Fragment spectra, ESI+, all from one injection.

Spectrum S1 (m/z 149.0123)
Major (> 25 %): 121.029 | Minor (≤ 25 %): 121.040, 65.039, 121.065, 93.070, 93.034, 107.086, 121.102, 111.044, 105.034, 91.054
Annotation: No annotation. RT 3.4 min.

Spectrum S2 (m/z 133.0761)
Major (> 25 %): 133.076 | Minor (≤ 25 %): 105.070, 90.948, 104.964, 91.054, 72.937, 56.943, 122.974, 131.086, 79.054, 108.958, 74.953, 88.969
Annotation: Composition C8H9N2+; not identified further. RT 3.2 min.

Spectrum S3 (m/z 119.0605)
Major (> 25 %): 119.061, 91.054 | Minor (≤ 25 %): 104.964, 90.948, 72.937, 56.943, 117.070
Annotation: Ion C7H7N2+, likely [M+H]+ of C7H6N2; structure open. RT 3.5 min.

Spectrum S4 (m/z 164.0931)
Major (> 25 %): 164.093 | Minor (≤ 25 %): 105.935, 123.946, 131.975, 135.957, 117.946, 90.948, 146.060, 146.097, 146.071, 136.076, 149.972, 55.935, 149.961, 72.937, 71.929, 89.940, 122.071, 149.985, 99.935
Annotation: Small ions: 136.076 C8H10NO+, 122.071 C6H8N3+. RT 3.3 min.

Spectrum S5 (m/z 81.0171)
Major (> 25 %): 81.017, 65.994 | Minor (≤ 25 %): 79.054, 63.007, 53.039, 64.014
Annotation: Neutral losses: H2O to 63.007. RT 3.3 min.

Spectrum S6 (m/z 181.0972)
Major (> 25 %): 181.098 [C9H13N2O2+ (precursor)], 163.087 [C9H11N2O+ loss of H2O], 149.024 | Minor (≤ 25 %): 163.039, 121.101
Annotation: Ion formula probably C9H13N2O2+. RT 3.6 min.

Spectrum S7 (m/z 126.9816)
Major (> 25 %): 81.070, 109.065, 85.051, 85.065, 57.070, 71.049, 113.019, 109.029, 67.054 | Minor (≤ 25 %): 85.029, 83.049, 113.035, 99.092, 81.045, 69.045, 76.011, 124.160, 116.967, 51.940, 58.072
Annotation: Unknown. RT 3.4 min.

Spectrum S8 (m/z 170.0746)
Major (> 25 %): 170.075 [C7H12N3S+ (precursor)] | Minor (≤ 25 %): 123.079 [C6H9N3+•], 122.071 [C6H8N3+ loss of CH4S], 81.045 [C4H5N2+ loss of C3H7NS], 92.050 [C6H6N+ loss of CH6N2S], 93.057, 124.087 [C6H10N3+ loss of CH2S], 125.016
Annotation: Ion C7H12N3S+, likely [M+H]+ of C7H11N3S; structure open. Likely class: Diazines. RT 3.4 min.
Ranked candidates for C7H11N3S [M+H]+: 0.47 2-methyl-5-(methylsulfanylmethyl)pyrimidin-4-amine, CSCc1cnc(C)nc1N; 0.53 none of these

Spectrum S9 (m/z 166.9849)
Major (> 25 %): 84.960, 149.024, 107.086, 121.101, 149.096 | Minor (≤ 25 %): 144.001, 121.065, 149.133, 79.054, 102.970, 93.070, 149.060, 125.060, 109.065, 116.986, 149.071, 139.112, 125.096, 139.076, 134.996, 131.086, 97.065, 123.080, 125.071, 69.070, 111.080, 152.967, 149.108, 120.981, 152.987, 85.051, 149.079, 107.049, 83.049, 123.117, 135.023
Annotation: No confident match or formula. RT 3.5 min.

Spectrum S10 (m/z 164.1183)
Major (> 25 %): 164.119 [C9H14N3+ (precursor)] | Minor (≤ 25 %): 110.084, 105.935, 117.946, 123.946, 95.060 [C5H7N2+ loss of C4H7N], 135.956, 137.107 [C8H13N2+ loss of HCN], 131.975, 136.076, 149.961, 111.092 [C6H11N2+ loss of C3H3N], 107.073, 90.948, 146.060
Annotation: Ion formula probably C9H14N3+. RT 3.8 min.

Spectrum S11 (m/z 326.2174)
Major (> 25 %): 326.217 [C14H32NO7+ (precursor)], 220.155 [C10H22NO4+ loss of C4H10O3], 264.181 [C12H26NO5+ loss of C2H6O2] | Minor (≤ 25 %): 132.102 [C6H14NO2+ loss of C8H18O5], 114.092 [C6H12NO+], 202.144, 158.118 [C8H16NO2+ loss of C6H16O5]
Annotation: [M+H]+ of C14H31NO7; best candidate, uncertain: OCCOCCOCCN(CCOCCO)CCOCCO. Likely class: Benzene and substituted derivatives. RT 3.4 min.
Ranked candidates for C14H31NO7 [M+H]+: 0.68 OCCOCCOCCN(CCOCCO)CCOCCO; 0.09 2-[bis[2-[2-(2-hydroxyethoxy)ethoxy]ethyl]amino]ethanol, OCCOCCOCCN(CCO)CCOCCOCCO; 0.23 none of these

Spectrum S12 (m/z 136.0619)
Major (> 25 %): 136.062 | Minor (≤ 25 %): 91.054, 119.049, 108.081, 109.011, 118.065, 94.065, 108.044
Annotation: Composition C5H6N5+; not identified further. RT 3.2 min.

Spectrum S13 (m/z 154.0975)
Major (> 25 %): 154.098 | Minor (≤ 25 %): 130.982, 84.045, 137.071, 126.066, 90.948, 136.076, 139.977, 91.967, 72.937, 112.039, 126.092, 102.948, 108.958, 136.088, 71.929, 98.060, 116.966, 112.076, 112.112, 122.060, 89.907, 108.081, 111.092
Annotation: Ion C7H12N3O+, likely [M+H]+ of C7H11N3O; structure open. RT 3.3 min.

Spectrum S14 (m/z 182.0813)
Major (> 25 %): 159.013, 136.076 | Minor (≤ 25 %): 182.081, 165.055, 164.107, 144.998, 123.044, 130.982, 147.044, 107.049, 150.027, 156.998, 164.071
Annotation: Composition C9H12NO3+; not identified further. This scan alone may not settle the call. RT 3.1 min.

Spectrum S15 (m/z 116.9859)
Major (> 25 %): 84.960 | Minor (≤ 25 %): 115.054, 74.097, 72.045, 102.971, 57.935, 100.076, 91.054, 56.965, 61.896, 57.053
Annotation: Likely calcium adduct ion: CaC2H5O3+. RT 3.2 min.

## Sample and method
MS platform: Q Exactive HF
Extract: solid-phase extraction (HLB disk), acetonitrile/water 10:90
Method: LC-HRMS Q Exactive HF, positive mode
Setting: river, Luxembourg monitoring
Material: river surface water
Title: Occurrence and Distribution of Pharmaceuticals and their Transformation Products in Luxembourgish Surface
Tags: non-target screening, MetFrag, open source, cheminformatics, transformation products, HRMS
